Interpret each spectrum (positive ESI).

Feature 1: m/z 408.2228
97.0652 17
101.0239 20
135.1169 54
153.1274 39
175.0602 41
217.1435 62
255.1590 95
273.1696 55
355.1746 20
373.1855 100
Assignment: Ion formula probably C18H34NO9+. RT 7.2 min.
Assigned peaks: m/z 97.0652 C6H9O+ | m/z 101.0239 C4H5O3+ | m/z 135.1169 C10H15+ | m/z 153.1274 C10H17O+ | m/z 175.0602 C7H11O5+ | m/z 217.1435 C11H21O4+ | m/z 255.1590 C14H23O4+ | m/z 273.1696 C14H25O5+ | m/z 355.1746 C18H27O7+ | m/z 373.1855 C18H29O8+

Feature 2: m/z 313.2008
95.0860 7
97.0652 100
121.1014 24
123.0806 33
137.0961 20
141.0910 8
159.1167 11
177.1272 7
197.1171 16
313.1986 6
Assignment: Ion C17H29O5+, likely [M+H]+ of C17H28O5; structure open. RT 7.2 min.
Assigned peaks: m/z 95.0860 C7H11+ | m/z 97.0652 C6H9O+ | m/z 141.0910 C8H13O2+ | m/z 159.1167 C12H15+ | m/z 177.1272 C12H17O+ | m/z 197.1171 C11H17O3+ | m/z 313.1986 precursor

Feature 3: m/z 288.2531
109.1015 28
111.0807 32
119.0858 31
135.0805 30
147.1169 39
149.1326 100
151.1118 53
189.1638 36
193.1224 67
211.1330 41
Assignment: No annotation. RT 7.3 min.

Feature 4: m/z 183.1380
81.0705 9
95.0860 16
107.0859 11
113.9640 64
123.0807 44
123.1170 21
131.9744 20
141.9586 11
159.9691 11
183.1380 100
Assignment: Ion C11H19O2+, likely [M+H]+ of C11H18O2; structure open. RT 7.3 min.
Assigned peaks: m/z 81.0705 C6H9+ | m/z 95.0860 C7H11+ | m/z 107.0859 C8H11+ | m/z 123.1170 C9H15+ | m/z 183.1380 precursor

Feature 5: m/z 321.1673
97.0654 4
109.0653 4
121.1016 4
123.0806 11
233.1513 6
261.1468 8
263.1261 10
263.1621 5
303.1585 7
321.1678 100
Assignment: Ion C16H26NaO5+, likely [M+Na]+ of C16H26O5; structure open. RT 7.3 min.
Assigned peaks: m/z 97.0654 C6H9O+ | m/z 109.0653 C7H9O+ | m/z 233.1513 C13H22NaO2+ | m/z 261.1468 C14H22NaO3+ | m/z 263.1261 C13H20NaO4+ | m/z 263.1621 C14H24NaO3+ | m/z 303.1585 C16H24NaO4+ | m/z 321.1678 precursor

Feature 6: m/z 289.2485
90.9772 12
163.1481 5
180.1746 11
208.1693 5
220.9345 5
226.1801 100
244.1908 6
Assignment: Ion formula probably C15H33N2O3+. RT 7.3 min.
Assigned peaks: m/z 163.1481 C12H19+ | m/z 180.1746 C12H22N+ | m/z 208.1693 C13H22NO+ | m/z 226.1801 C13H24NO2+ | m/z 244.1908 C13H26NO3+

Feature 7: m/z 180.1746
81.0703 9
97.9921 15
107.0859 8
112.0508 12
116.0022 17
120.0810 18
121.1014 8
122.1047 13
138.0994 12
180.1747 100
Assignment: Ion C12H22N+, likely [M+H]+ of C12H21N; structure open. RT 7.3 min.

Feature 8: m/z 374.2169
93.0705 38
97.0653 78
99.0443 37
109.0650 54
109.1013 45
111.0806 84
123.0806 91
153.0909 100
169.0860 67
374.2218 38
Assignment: Ion C18H32NO7+, likely [M+NH4]+ of C18H28O7; structure open. RT 7.3 min.
Assigned peaks: m/z 93.0705 C7H9+ | m/z 97.0653 C6H9O+ | m/z 99.0443 C5H7O2+ | m/z 109.0650 C7H9O+ | m/z 109.1013 C8H13+ | m/z 111.0806 C7H11O+ | m/z 153.0909 C9H13O2+ | m/z 169.0860 C9H13O3+ | m/z 374.2218 precursor

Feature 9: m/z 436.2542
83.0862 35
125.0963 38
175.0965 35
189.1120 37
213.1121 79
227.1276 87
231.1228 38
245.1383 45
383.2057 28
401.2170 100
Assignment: Ion formula probably C20H38NO9+. RT 7.4 min.
Assigned peaks: m/z 83.0862 C6H11+ | m/z 125.0963 C8H13O+ | m/z 175.0965 C8H15O4+ | m/z 189.1120 C9H17O4+ | m/z 213.1121 C11H17O4+ | m/z 227.1276 C12H19O4+ | m/z 231.1228 C11H19O5+ | m/z 245.1383 C12H21O5+ | m/z 383.2057 C20H31O7+ | m/z 401.2170 C20H33O8+

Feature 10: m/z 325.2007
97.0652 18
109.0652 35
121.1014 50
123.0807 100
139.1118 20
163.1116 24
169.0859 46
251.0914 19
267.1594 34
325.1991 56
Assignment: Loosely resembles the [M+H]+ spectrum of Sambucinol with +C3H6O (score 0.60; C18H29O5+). Tentative formulas, best first: C18H29O5+ (87% of fragment height). RT 7.4 min.

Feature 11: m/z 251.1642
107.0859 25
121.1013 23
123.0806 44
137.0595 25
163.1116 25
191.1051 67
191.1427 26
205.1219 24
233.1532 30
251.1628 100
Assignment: Precursor loses C2H6O to 205.1219, C2H4O2 to 191.1427. Fragments with one fitting formula: 107.0859 C8H11+. RT 7.4 min.

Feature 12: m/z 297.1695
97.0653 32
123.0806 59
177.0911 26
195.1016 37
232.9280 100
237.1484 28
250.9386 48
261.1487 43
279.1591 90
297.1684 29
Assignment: Composition C16H25O5+; not identified further. RT 7.4 min.
Assigned peaks: m/z 97.0653 C6H9O+ | m/z 177.0911 C11H13O2+ | m/z 195.1016 C11H15O3+ | m/z 237.1484 C14H21O3+ | m/z 261.1487 C16H21O3+ | m/z 279.1591 C16H23O4+ | m/z 297.1684 precursor

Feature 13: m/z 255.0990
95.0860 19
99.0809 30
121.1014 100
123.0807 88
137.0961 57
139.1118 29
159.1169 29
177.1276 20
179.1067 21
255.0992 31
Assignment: Ion formula probably C11H15N2O5+. This spectrum alone may not be enough to confirm it. RT 7.4 min.
Assigned peaks: m/z 95.0860 C7H11+ | m/z 99.0809 C6H11O+ | m/z 139.1118 C9H15O+ | m/z 255.0992 precursor

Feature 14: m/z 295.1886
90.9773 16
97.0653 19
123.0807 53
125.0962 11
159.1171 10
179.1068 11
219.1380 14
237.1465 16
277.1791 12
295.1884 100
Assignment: Precursor loses H2O to 277.1791. RT 7.4 min.

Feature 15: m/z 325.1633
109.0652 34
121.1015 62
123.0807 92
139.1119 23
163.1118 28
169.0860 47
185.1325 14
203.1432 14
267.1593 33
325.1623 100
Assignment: Tentative formulas, best first: C17H25O6+ (97% of fragment height). If right, neutral C17H24O6, [M+H]+. Under C17H25O6+: assigned ions: 267.1593 C15H23O4+, 203.1432 C14H19O+, 185.1325 C14H17+, 169.0860 C9H13O3+, 163.1118 C11H15O+, 139.1119 C9H15O+, 109.0652 C7H9O+. Precursor loses C6H10O5 to 163.1118. RT 7.4 min.

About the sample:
MS platform: Q Exactive
Sample metadata: method: IODA acquisition, positive mode; run type: blank
Data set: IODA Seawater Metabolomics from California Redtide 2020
